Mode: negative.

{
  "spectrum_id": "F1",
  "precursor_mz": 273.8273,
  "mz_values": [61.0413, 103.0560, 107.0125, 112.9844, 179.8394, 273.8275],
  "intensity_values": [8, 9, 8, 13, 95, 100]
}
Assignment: Likely inorganic or metal-containing ion. tR 33.9 min. Energy setting: 21.5.

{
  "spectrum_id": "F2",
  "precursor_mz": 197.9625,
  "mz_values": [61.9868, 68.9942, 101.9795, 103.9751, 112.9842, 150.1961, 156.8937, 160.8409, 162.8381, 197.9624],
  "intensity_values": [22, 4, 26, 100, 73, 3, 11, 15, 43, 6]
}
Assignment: Likely inorganic or metal-containing ion. tR 33.9 min. Energy setting: 21.5.

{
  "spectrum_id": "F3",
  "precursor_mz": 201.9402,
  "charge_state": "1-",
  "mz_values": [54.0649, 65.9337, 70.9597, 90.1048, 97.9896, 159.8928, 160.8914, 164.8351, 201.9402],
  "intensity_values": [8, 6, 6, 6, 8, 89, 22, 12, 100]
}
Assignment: Likely inorganic or metal-containing ion. tR 33.9 min. Energy setting: 21.5.

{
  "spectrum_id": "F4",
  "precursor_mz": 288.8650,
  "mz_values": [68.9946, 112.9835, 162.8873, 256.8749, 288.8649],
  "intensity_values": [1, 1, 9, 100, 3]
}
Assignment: Likely inorganic or metal-containing ion. A better scan would help confirm this. tR 33.9 min. Energy setting: 21.5.

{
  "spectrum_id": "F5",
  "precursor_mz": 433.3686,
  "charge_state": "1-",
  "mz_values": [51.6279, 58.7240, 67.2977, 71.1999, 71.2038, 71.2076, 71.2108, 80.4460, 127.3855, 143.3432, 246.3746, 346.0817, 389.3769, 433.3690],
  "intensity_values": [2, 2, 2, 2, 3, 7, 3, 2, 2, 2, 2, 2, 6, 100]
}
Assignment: Ion formula C28H49O3-; adduct and structure open. A better scan would help confirm this. tR 33.8 min. Energy setting: 21.5.

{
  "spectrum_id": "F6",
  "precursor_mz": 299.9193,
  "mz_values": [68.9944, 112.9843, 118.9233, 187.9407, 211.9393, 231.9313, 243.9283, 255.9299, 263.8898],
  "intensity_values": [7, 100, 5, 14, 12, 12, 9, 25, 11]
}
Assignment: Likely inorganic or metal-containing ion. tR 33.9 min. Energy setting: 21.5.

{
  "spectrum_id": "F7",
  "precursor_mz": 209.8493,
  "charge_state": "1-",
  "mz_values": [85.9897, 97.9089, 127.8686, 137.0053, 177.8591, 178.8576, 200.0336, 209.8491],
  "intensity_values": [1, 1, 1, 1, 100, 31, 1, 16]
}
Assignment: Likely inorganic or metal-containing ion. A better scan would help confirm this. tR 33.9 min. Energy setting: 21.5.

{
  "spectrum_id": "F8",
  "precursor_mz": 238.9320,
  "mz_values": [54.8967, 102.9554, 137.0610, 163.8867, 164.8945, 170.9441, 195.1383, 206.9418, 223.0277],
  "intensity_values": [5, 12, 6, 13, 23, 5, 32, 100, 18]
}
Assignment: Likely inorganic or metal-containing ion. tR 33.9 min. Energy setting: 21.5.

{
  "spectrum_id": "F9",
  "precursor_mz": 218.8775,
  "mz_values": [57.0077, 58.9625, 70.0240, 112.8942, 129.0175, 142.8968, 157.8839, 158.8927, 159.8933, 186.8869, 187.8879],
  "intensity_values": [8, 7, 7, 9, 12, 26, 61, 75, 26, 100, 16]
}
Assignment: Likely inorganic or metal-containing ion. tR 33.8 min. Energy setting: 21.5.

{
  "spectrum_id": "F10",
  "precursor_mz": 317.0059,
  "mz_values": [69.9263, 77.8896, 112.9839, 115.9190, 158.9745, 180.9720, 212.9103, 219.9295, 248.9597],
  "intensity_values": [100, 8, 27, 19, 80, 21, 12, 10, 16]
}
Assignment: Likely inorganic or metal-containing ion. tR 33.9 min. Energy setting: 21.5.

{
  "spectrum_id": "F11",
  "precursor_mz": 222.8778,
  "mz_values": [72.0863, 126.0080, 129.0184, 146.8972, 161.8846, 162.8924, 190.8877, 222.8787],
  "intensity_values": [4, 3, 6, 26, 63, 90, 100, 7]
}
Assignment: Likely inorganic or metal-containing ion. tR 33.9 min. Energy setting: 21.5.

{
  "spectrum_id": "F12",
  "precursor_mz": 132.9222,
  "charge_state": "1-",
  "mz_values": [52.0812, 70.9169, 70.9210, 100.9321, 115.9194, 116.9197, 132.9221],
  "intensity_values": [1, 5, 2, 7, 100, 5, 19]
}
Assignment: Likely inorganic or metal-containing ion. A better scan would help confirm this. tR 33.9 min. Energy setting: 21.5.

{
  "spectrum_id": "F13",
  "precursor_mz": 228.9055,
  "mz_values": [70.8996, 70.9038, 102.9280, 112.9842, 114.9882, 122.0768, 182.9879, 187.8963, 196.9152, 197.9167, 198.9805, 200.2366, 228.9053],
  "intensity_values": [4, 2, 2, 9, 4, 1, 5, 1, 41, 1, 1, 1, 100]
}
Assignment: Likely inorganic or metal-containing ion. tR 33.9 min. Energy setting: 21.5.

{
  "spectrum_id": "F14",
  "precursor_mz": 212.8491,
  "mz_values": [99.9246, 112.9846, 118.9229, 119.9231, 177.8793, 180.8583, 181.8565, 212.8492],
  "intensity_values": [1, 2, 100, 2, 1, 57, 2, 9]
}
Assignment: Likely inorganic or metal-containing ion. The spectrum may be mixed. tR 33.9 min. Energy setting: 21.5.

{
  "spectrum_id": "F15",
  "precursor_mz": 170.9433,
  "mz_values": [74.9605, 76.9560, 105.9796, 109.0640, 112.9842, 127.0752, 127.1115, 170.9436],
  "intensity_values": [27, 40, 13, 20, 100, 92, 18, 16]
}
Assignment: Likely inorganic or metal-containing ion. The spectrum may be mixed. tR 33.9 min. Energy setting: 21.5.

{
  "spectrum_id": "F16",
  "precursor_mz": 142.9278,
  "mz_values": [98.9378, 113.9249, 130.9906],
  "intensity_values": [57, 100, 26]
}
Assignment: Likely inorganic or metal-containing ion. A better scan would help confirm this. tR 33.8 min. Energy setting: 21.5.

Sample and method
Sample origin: Solanum lycopersicum
Mass spectrometer: Thermo Q Exactive Plus Orbitrap
Strain: Moneymaker
Extract: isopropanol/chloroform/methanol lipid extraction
Method: C30 reversed phase, negative mode
Treatment: hypoxia (48 h waterlogging)
Material: roots
Sample: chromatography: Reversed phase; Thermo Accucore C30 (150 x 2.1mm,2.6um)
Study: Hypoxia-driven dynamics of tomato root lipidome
